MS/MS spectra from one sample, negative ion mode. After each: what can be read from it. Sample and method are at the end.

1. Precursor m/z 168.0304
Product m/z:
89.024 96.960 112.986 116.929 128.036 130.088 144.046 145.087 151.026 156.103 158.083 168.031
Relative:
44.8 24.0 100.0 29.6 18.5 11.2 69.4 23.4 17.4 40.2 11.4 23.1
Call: Fragments with one fitting formula: 128.036 C5H6NO3-, 89.024 C3H5O3-.

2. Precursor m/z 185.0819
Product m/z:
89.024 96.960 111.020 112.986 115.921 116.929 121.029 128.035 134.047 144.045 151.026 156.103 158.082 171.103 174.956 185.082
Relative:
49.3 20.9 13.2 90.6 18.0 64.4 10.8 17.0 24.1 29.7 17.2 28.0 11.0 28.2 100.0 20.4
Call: Ion formula probably C9H13O4-. This scan alone may not settle the call. Some main peaks are unassigned, so the spectrum may be mixed.

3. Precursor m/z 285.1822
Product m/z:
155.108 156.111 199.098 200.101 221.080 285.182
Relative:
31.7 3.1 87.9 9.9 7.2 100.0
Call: Ion formula probably C14H25N2O4-. (p = 0.71).

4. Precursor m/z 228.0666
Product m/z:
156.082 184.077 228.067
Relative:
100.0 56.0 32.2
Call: Mass differences fit CO2 to 184.077. Ion C13H10NO3-, likely [M-H]- of C13H11NO3; structure open. (p = 0.99).

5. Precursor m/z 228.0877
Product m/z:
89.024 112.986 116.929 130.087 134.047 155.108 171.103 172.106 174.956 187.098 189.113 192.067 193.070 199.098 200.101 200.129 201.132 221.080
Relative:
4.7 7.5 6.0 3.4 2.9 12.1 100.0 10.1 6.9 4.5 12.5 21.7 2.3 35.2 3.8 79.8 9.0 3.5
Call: Mass differences fit 2 H2O to 192.067.

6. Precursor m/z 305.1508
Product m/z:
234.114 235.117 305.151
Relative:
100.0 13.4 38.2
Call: Ion C16H21N2O4-, likely [M-H]- of C16H22N2O4; structure open. (p = 0.89).

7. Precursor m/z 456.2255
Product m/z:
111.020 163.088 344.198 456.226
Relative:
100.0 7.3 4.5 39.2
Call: Ion formula probably C23H30N5O5-. (p = 0.71).

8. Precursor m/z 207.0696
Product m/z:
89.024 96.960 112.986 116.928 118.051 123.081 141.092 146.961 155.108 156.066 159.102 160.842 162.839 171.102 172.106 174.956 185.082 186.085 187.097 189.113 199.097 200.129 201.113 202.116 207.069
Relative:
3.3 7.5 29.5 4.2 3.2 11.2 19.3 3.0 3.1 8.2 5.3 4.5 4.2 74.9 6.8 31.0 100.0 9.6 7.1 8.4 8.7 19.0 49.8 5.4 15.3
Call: Reads as inorganic or metal-containing ion. This scan alone may not settle the call. (p = 0.71).

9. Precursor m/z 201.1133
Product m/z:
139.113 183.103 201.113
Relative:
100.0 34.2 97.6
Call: Mass differences fit H2O to 183.103. Likely Sebacic acid, O=C(O)CCCCCCCCC(=O)O (C10H18O4, [M-H]-). (p = 0.81).
Candidates for C10H18O4 [M-H]-, with the chance of each: Sebacic acid, O=C(O)CCCCCCCCC(=O)O 0.81; none of these 0.19

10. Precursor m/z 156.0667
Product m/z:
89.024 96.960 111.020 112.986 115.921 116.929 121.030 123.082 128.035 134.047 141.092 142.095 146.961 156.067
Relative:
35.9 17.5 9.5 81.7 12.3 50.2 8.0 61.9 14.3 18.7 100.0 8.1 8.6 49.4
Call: Mass differences fit C2H4 to 128.035. Fragments with one fitting formula: 128.035 C5H6NO3-, 111.020 C4H3N2O2-, 89.024 C3H5O3-.

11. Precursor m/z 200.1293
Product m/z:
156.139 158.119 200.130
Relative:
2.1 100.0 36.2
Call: Mass differences fit C2H2O to 158.119. Ion C10H18NO3-, likely [M-H]- of C10H19NO3; structure open. Likely class: Carboxylic acids and derivatives. (p = 0.99).
Candidates for C10H19NO3 [M-H]-, with the chance of each: N-Acetylaminooctanoic acid, CCCCCCC(NC(C)=O)C(=O)O 0.43; 2-acetamido-6-methylheptanoic acid, CC(=O)NC(CCCC(C)C)C(=O)O 0.05; 2-acetamido-5,5-dimethylhexanoic acid, CC(=O)NC(CCC(C)(C)C)C(=O)O 0.04; none of these 0.48

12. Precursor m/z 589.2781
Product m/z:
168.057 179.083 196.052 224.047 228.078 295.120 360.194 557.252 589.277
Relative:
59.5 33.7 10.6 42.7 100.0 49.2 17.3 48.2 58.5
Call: Mass differences fit CH4O to 557.252. Fragments with one fitting formula: 168.057 C10H6N3-. Ranked ion formulas (unconfirmed): C31H37N6O6-, score 0.27.

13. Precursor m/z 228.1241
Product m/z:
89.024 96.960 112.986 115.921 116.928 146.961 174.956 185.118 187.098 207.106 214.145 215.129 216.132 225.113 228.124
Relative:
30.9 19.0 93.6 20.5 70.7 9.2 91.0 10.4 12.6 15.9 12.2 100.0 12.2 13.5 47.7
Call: Mass differences fit HNCO to 185.118. Ion formula probably C11H18NO4-. This scan alone may not settle the call. Some main peaks are unassigned, so the spectrum may be mixed.

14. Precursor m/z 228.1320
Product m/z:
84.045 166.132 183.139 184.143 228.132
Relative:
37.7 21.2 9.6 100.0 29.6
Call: Mass differences fit CO2 to 184.143. Ion formula C12H19O4-; adduct and structure open. The selected precursor is its M+1 isotope peak.

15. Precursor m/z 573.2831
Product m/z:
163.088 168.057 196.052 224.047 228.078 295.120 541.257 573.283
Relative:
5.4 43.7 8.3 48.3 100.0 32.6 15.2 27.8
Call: Mass differences fit CH4O to 541.257. Fragments with one fitting formula: 168.057 C10H6N3-, 163.088 C9H11N2O-. Ranked ion formulas (unconfirmed): C31H37N6O5-, score 0.26.

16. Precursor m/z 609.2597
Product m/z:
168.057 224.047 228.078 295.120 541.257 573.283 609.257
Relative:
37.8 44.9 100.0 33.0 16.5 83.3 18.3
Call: Mass differences fit HCl to 573.283. Fragments with one fitting formula: 168.057 C10H6N3-.
